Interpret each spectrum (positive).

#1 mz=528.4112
83.086 / 23
85.101 / 237 [C6H13+]
87.044 / 43 [C4H7O2+]
89.060 / 1000 [C4H9O2+]
117.091 / 85 [C6H13O2+]
133.086 / 574 [C6H13O3+]
141.164 / 46 [C10H21+]
177.112 / 197 [C8H17O4+]
185.190 / 23
221.138 / 21
229.217 / 95 [C14H29O2+]
273.243 / 64 [C16H33O3+]
283.175 / 21
371.228 / 47 [C16H35O9+]
447.349 / 53
511.383 / 120 [C26H55O9+ (loss of NH3)]
Annotation: [M+NH4]+ of C26H54O9; a weak lead is CCCCCCCCCCOCCOCCOCCOCCOCCOCCOCCOCCO or something close to it. Class: Organooxygen compounds. Retention 691 s.
Chance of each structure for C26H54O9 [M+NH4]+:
CCCCCCCCCCOCCOCCOCCOCCOCCOCCOCCOCCO: 70%
not listed: 30%

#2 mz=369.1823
81.070 / 40
83.049 / 926 [C5H7O+]
93.070 / 25
95.086 / 49 [C7H11+]
107.085 / 27
109.101 / 25
121.101 / 39
135.117 / 34
147.117 / 54 [C11H15+]
154.078 / 112 [C12H10+•]
175.015 / 117 [C6H8O4P+]
214.945 / 39
227.046 / 61 [C10H12O4P+]
257.057 / 201 [C11H14O5P+]
274.980 / 37
306.250 / 31
313.119 / 1000 [C15H22O5P+ (loss of C4H8)]
Annotation: Best ion formula, uncertain: C19H30O5P+. Retention 666 s.
Chance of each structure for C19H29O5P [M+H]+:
CC(C)(C)c1ccc(OP2(=O)OCC3(COC3)CO2)c(C(C)(C)C)c1 (in silico): 14%
not listed: 86%

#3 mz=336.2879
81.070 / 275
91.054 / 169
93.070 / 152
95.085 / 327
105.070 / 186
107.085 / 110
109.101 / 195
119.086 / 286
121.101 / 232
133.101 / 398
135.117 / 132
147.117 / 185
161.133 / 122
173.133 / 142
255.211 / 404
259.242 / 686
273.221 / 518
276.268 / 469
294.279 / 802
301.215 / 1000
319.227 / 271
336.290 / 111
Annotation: Losses from the precursor: C2H2O to 294.279, C2H4O2 to 276.268. By mass alone: 147.117 C11H15+, 135.117 C10H15+, 133.101 C10H13+, 121.101 C9H13+, 119.086 C9H11+, 109.101 C8H13+, 107.085 C8H11+, 105.070 C8H9+, 95.085 C7H11+, 93.070 C7H9+, 91.054 C7H7+, 81.070 C6H9+. Commonly read as 91.054 (benzyl or tropylium), though other structures fit. Retention 691 s.

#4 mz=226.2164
81.070 / 68 [C6H9+]
83.086 / 170 [C6H11+]
91.054 / 96 [C7H7+]
95.086 / 112 [C7H11+]
97.065 / 65 [C6H9O+]
97.101 / 150 [C7H13+]
100.076 / 76 [C5H10NO+]
107.086 / 56 [C8H11+]
109.101 / 86 [C8H13+]
111.117 / 117 [C8H15+]
114.092 / 68 [C6H12NO+]
114.956 / 54
116.972 / 50
117.980 / 103
121.101 / 81 [C9H13+]
135.117 / 135
144.138 / 601 [C8H18NO+ (loss of C6H10)]
149.133 / 63 [C11H17+ (loss of C3H11NO)]
161.970 / 152
191.180 / 218 [C14H23+ (loss of H2O + NH3)]
209.190 / 149 [C14H25O+ (loss of NH3)]
226.217 / 1000 [C14H28NO+ (precursor)]
Annotation: Likely formula C14H27NO ([M+H]+, ion C14H28NO+). Retention 679 s.

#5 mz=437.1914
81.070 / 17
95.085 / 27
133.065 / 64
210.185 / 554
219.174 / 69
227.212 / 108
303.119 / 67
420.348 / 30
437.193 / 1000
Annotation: Candidate ion formulas, none certain: C21H29N2O8+ (89% of fragment height). Assuming C21H29N2O8+: fragments: 303.119 C12H19N2O7+, 219.174 C15H23O+, 210.185 C13H24NO+, 133.065 C9H9O+, 95.085 C7H11+. Retention 658 s.

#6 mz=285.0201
81.070 / 35
83.086 / 29
85.065 / 28
92.049 / 126 [C6H6N+]
95.085 / 51
108.044 / 355 [C6H6NO+]
109.101 / 31
110.060 / 44 [C6H8NO+]
113.023 / 64
114.027 / 35
130.017 / 84 [C4H5ClN3+]
133.101 / 23
156.011 / 1000 [C6H6NO2S+]
225.127 / 51
229.107 / 27
239.200 / 313
267.170 / 36
267.198 / 43
285.020 / 219 [C10H10ClN4O2S+ (precursor)]
Annotation: [M+H]+ of C10H9ClN4O2S; probably Sulfachloropyridazine, Nc1ccc(S(=O)(=O)Nc2ccc(Cl)nn2)cc1 or a near isomer. Retention 681 s.
Chance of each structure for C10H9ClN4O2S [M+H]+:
Sulfachloropyridazine, Nc1ccc(S(=O)(=O)Nc2ccc(Cl)nn2)cc1: 43%
Sulfaclozine, Nc1ccc(S(=O)(=O)Nc2cncc(Cl)n2)cc1: 4%
not listed: 53%

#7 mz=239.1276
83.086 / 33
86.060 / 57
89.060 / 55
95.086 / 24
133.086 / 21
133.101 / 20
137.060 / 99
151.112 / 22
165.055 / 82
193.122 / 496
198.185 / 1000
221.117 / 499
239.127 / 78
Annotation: Likely formula C13H18O4 ([M+H]+, ion C13H19O4+). Some main peaks are unassigned, so the spectrum may be mixed. Retention 660 s.

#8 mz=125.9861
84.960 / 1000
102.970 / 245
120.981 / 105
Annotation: Reads as calcium adduct ion (CaC3H4NO2+). Retention 648 s.

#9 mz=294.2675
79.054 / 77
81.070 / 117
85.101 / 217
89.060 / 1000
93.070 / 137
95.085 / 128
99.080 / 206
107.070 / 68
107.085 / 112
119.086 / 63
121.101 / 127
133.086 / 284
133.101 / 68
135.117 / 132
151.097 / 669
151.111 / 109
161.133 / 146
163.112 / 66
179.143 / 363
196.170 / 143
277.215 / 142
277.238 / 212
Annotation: By mass alone: 93.070 C7H9+, 89.060 C4H9O2+, 85.101 C6H13+, 81.070 C6H9+, 79.054 C6H7+. Commonly read as 89.060 (polyethylene glycol unit), though other structures fit. Retention 669 s.

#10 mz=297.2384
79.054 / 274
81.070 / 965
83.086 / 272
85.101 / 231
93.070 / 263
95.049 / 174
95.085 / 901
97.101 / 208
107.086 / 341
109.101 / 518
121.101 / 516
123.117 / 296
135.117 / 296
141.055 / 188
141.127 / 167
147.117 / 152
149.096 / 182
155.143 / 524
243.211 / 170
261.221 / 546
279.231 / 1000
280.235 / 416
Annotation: By mass alone: 97.101 C7H13+, 95.085 C7H11+, 95.049 C6H7O+, 93.070 C7H9+, 85.101 C6H13+, 83.086 C6H11+, 81.070 C6H9+, 79.054 C6H7+. Retention 678 s.

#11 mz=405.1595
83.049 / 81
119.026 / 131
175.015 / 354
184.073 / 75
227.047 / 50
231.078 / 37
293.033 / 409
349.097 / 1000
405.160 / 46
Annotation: Losses from the precursor: C4H8 to 349.097. By mass alone: 83.049 C5H7O+. Candidate ion formulas, none certain: C18H31O6P2+ (97% of fragment height). Retention 677 s.

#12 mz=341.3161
76.040 / 166 [C2H6NO2+]
81.070 / 527 [C6H9+]
83.086 / 132 [C6H11+]
93.070 / 203 [C7H9+]
95.086 / 619 [C7H11+]
107.085 / 212 [C8H11+]
109.101 / 361 [C8H13+]
121.101 / 291 [C9H13+]
123.117 / 222 [C9H15+]
133.101 / 149 [C10H13+]
135.117 / 316 [C10H15+]
137.132 / 167 [C10H17+]
149.133 / 259 [C11H17+]
159.117 / 137 [C12H15+]
161.133 / 182 [C12H17+]
163.148 / 268 [C12H19+]
173.132 / 241 [C13H17+]
177.164 / 172 [C13H21+]
243.210 / 627
261.221 / 763
278.247 / 540 [C18H32NO+ (loss of C2H9NO)]
341.316 / 1000 [C20H41N2O2+ (precursor)]
Annotation: Best ion formula, uncertain: C20H41N2O2+. This ion alone may not settle the call. Retention 659 s.

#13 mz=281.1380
81.034 / 40
83.049 / 124 [C5H7O+]
85.028 / 111 [C4H5O2+]
85.065 / 35
87.044 / 36
91.039 / 53 [C3H7O3+]
91.054 / 45 [C7H7+]
93.070 / 33
95.085 / 43 [C7H11+]
99.044 / 33
101.060 / 44 [C5H9O2+]
105.070 / 56 [C8H9+]
107.086 / 558 [C8H11+]
111.044 / 90 [C6H7O2+]
119.085 / 94 [C9H11+]
121.101 / 40 [C9H13+]
129.055 / 102 [C6H9O3+]
133.065 / 184 [C9H9O+]
135.080 / 1000 [C9H11O+]
147.065 / 93 [C6H11O4+]
147.117 / 32
163.039 / 408 [C9H7O3+]
Annotation: Best ion formula, uncertain: C15H21O5+. Retention 647 s.

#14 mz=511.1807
203.142 / 65 [C14H19O+]
219.174 / 625 [C15H23O+]
293.013 / 1000 [C9H10N4NaO2S2+]
511.181 / 651 [C24H32N4NaO3S2+ (precursor)]
Annotation: Likely formula C24H32N4O3S2 ([M+Na]+, ion C24H32N4NaO3S2+). Class: Benzene and substituted derivatives. This ion alone may not settle the call. Retention 673 s.

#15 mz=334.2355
81.070 / 137 [C6H9+]
93.070 / 69 [C7H9+]
95.086 / 154 [C7H11+]
107.086 / 66 [C8H11+]
109.101 / 76 [C8H13+]
121.102 / 67 [C9H13+]
123.117 / 44 [C9H15+]
131.086 / 27 [C10H11+]
133.101 / 48 [C10H13+]
135.117 / 71 [C10H15+]
147.117 / 47 [C11H15+]
155.107 / 70 [C9H15O2+]
163.112 / 28 [C11H15O+]
173.133 / 70 [C13H17+]
197.133 / 27
243.211 / 60 [C18H27+ (loss of C2H5NO3)]
253.196 / 71 [C19H25+ (loss of CH7NO3)]
271.206 / 169 [C19H27O+ (loss of CH5NO2)]
299.200 / 112 [C20H27O2+ (loss of H2O + NH3)]
316.230 / 45
317.212 / 74 [C20H29O3+ (loss of NH3)]
334.237 / 1000 [C20H32NO3+ (precursor)]
Annotation: Likely formula C20H28O3 ([M+NH4]+, ion C20H32NO3+). A better scan would help confirm this. Retention 682 s.

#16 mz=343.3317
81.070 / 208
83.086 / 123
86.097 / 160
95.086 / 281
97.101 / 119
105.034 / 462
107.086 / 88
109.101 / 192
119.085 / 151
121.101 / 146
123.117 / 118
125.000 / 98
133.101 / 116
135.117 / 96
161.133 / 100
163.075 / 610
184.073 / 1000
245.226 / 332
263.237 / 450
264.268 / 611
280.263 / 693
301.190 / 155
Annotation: By mass alone: 135.117 C10H15+, 133.101 C10H13+, 123.117 C9H15+, 121.101 C9H13+, 119.085 C9H11+, 109.101 C8H13+, 107.086 C8H11+, 97.101 C7H13+, 95.086 C7H11+, 86.097 C5H12N+, 83.086 C6H11+, 81.070 C6H9+. Retention 695 s.

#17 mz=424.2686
84.960 / 290
107.086 / 220 [C8H11+]
135.080 / 402 [C9H11O+]
175.112 / 188 [C12H15O+]
187.111 / 184 [C13H15O+]
189.091 / 1000 [C12H13O2+]
193.050 / 509 [C10H9O4+]
203.107 / 284 [C13H15O2+]
217.087 / 327 [C13H13O3+]
231.102 / 764 [C14H15O3+]
235.096 / 566 [C13H15O4+]
245.153 / 547 [C16H21O2+]
249.111 / 408 [C14H17O4+]
259.097 / 707
269.069 / 260
269.153 / 266
277.107 / 375
287.163 / 291
305.174 / 223 [C18H25O4+]
315.158 / 650
317.247 / 763 [C21H33O2+]
333.169 / 249
Annotation: Likely formula C23H34O6 ([M+NH4]+, ion C23H38NO6+). Retention 647 s.

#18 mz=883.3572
109.026 / 23
195.063 / 565 [C8H12NaO4+]
281.099 / 1000 [C12H18NaO6+]
367.137 / 558 [C16H24NaO8+]
453.173 / 310
539.210 / 223
625.246 / 149
711.283 / 78
797.323 / 65
883.358 / 778 [C40H60NaO20+ (precursor)]
Annotation: Likely formula C40H60O20 ([M+Na]+, ion C40H60NaO20+). Retention 674 s.
Chance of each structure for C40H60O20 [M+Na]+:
CC1CC(=O)OC(C)CC(=O)OC(C)CC(=O)OC(C)CC(=O)OC(C)CC(=O)OC(C)CC(=O)OC(C)CC(=O)OC(C)CC(=O)OC(C)CC(=O)OC(C)CC(=O)O1 (in silico): 11%
not listed: 89%

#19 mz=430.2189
91.054 / 40 [C7H7+]
107.086 / 111 [C8H11+]
119.086 / 1000 [C9H11+]
133.065 / 159 [C9H9O+]
135.081 / 196 [C9H11O+]
145.049 / 31
151.075 / 64 [C9H11O2+]
198.128 / 32
279.120 / 57
Annotation: Likely formula C24H28O6 ([M+NH4]+, ion C24H32NO6+). Retention 658 s.

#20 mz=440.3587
85.101 / 137 [C6H13+]
87.044 / 151 [C4H7O2+]
89.060 / 597 [C4H9O2+]
91.054 / 20
107.086 / 40 [C8H11+]
117.091 / 25
119.086 / 1000 [C9H11+]
129.055 / 29
133.065 / 23
133.086 / 319 [C6H13O3+]
135.080 / 120 [C9H11O+]
159.117 / 22
177.112 / 98 [C8H17O4+]
185.190 / 21
229.217 / 53 [C14H29O2+]
263.127 / 28
273.242 / 21
283.175 / 81 [C12H27O7+]
423.332 / 122 [C22H47O7+ (loss of NH3)]
Annotation: Likely formula C22H46O7 ([M+NH4]+, ion C22H50NO7+). Retention 696 s.
Chance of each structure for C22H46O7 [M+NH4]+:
CCCCCCCCCCOCCOCCOCCOCCOCCOCCO: 38%
not listed: 62%

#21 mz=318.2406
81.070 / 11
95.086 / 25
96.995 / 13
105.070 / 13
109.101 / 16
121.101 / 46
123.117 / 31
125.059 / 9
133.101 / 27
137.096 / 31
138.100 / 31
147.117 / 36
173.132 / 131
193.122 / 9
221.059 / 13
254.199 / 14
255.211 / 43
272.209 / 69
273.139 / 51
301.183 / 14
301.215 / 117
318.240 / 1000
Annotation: Losses from the precursor: NH3 to 301.215. By mass alone: 123.117 C9H15+, 121.101 C9H13+, 109.101 C8H13+, 105.070 C8H9+, 95.086 C7H11+, 81.070 C6H9+. Retention 670 s.

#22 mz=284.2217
81.070 / 70 [C6H9+]
83.086 / 101 [C6H11+]
85.028 / 128 [C4H5O2+]
95.086 / 106 [C7H11+]
97.101 / 76 [C7H13+]
109.101 / 77 [C8H13+]
111.117 / 31
112.039 / 98 [C5H6NO2+]
113.023 / 851 [C5H5O3+]
130.159 / 299 [C8H20N+]
135.117 / 29
149.133 / 30
155.070 / 35
168.102 / 249 [C9H14NO2+]
175.148 / 27
196.170 / 121 [C12H22NO+ (loss of C4H8O2)]
224.165 / 1000 [C13H22NO2+ (loss of C3H8O)]
231.211 / 27
243.288 / 118
249.221 / 35
267.231 / 37
284.222 / 208 [C16H30NO3+ (precursor)]
Annotation: Likely formula C16H29NO3 ([M+H]+, ion C16H30NO3+). Retention 684 s.
